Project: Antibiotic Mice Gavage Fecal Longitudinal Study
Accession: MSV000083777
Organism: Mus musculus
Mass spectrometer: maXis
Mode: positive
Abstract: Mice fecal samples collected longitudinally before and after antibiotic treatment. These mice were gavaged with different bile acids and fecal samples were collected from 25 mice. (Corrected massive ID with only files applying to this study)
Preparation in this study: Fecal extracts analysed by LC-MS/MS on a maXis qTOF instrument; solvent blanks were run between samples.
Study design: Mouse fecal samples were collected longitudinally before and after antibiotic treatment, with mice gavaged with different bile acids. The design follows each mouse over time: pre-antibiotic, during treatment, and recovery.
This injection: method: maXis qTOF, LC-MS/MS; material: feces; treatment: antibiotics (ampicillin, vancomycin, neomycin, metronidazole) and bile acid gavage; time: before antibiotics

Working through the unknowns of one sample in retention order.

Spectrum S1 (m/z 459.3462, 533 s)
strong (>30%): 165.0908 [C10H13O2+]
medium (5-30%): 205.1238 191.1069 [C12H15O2+] 189.0917 [C12H13O2+] 149.0967 [C10H13O+] 203.1055 [C13H15O2+] 177.0898 175.1116 [C12H15O+] 137.0996 166.0901 133.0978 164.0872
weak (<5%): 136.0862 395.3349
Call: Tentative composition C29H47O4+. A better scan would help confirm this.

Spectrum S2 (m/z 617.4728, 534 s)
strong (>30%): 319.2255 321.2384 [C18H34NaO3+]
medium (5-30%): 320.2235 322.2487 221.1295 614.4482 411.2206 299.1376 319.1528 138.0521 145.1003 [C11H13+] 337.1757 615.3583 251.2056
Call: Ion C36H66NaO6+, likely [M+Na]+ of C36H66O6; structure open.

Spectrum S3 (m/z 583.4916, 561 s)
strong (>30%): 217.1942 [C16H25+] 235.2051 [C16H27O+] 299.1384 135.1169 [C10H15+] 121.1018 [C9H13+] 133.0999 119.0852 [C9H11+] 95.0862 [C7H11+] 145.1015 [C11H13+] 161.1303 165.0920 147.1150 107.0866
medium (5-30%): 221.1523
Call: Tentative composition C35H67O6+. This ion alone may not settle the call.
